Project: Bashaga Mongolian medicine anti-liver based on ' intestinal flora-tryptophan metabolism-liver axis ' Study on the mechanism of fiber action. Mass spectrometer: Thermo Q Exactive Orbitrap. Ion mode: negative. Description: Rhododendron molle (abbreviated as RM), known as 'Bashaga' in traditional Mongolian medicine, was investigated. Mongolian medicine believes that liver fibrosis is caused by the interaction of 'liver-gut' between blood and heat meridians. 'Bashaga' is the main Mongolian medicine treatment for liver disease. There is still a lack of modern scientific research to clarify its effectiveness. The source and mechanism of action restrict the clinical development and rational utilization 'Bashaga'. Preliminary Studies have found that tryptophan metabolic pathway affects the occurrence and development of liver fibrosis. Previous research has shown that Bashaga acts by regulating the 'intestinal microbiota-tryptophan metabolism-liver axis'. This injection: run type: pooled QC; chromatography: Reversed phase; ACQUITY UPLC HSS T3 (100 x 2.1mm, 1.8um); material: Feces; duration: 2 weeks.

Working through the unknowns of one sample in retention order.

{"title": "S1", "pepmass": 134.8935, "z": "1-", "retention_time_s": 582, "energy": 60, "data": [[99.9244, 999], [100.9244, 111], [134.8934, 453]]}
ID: Likely inorganic or metal-containing ion. This scan alone may not settle the call.

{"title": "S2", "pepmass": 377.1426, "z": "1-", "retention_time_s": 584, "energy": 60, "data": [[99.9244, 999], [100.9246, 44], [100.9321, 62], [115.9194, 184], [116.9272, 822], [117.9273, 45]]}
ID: Probably not a sample metabolite as such: iron adduct ion, FeC16H32NO3Cl-.

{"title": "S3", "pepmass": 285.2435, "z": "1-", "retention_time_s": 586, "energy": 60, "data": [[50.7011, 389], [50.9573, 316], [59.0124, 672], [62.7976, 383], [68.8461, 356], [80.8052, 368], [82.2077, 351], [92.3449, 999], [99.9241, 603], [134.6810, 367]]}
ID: Ion formula probably C17H33O3-. This scan alone may not settle the call. Much of the strong signal is not assigned to this ion.

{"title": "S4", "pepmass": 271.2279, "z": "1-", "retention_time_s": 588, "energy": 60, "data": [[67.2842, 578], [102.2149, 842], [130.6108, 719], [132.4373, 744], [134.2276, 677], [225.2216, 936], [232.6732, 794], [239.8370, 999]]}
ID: Ion formula probably C16H31O3-. This scan alone may not settle the call. Much of the strong signal is not assigned to this ion.

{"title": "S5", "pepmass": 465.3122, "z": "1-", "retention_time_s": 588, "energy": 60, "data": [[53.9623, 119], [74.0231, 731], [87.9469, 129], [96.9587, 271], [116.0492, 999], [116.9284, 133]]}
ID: Ion formula probably C29H41N2O3-. This scan alone may not settle the call. Much of the strong signal is not assigned to this ion.

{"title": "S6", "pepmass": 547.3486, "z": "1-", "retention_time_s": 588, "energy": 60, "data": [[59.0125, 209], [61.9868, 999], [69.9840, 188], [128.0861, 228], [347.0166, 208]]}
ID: Ion formula probably C28H51O10-. This scan alone may not settle the call. Much of the strong signal is not assigned to this ion.

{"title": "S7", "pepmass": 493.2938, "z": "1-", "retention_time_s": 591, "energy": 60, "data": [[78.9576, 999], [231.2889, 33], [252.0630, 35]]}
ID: Ion formula probably C24H46O8P-.

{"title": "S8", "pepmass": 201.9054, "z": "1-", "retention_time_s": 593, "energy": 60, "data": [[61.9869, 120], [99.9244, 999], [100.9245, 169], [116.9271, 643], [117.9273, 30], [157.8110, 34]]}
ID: Likely inorganic or metal-containing ion.

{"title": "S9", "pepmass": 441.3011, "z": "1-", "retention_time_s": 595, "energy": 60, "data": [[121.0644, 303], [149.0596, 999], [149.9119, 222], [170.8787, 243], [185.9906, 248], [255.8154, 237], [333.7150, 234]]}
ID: Ion formula probably C28H41O4-. This scan alone may not settle the call.

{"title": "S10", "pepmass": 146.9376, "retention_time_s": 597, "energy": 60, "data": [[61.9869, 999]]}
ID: Likely inorganic or metal-containing ion. The spectrum may be mixed.

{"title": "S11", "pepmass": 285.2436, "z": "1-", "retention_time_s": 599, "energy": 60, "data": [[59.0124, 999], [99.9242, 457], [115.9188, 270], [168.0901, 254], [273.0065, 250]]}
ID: Ion formula probably C17H33O3-. Much of the strong signal is not assigned to this ion.

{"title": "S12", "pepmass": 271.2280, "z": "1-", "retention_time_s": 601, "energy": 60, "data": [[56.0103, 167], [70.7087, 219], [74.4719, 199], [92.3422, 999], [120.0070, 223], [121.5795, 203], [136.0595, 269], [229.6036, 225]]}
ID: Ion formula probably C16H31O3-. Much of the strong signal is not assigned to this ion.

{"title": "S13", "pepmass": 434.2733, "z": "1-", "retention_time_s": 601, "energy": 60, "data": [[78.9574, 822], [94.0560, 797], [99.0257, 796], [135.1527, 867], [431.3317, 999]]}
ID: Ion formula probably C25H40NO3S-. This scan alone may not settle the call. Much of the strong signal is not assigned to this ion.

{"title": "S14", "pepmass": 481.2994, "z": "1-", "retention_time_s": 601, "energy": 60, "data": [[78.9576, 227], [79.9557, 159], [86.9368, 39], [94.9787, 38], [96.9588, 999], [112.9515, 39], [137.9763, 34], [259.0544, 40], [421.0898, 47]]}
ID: The ion is C27H45O5S-. This scan alone may not settle the call.

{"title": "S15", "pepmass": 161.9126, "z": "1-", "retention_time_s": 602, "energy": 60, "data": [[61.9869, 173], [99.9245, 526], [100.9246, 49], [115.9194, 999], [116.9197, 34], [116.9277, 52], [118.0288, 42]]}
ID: Likely inorganic or metal-containing ion.

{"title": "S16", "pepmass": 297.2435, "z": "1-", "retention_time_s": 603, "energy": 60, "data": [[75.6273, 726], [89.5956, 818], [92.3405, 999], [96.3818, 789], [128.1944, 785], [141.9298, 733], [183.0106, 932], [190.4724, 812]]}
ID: The ion is C18H33O3-. This scan alone may not settle the call. Much of the strong signal is not assigned to this ion.
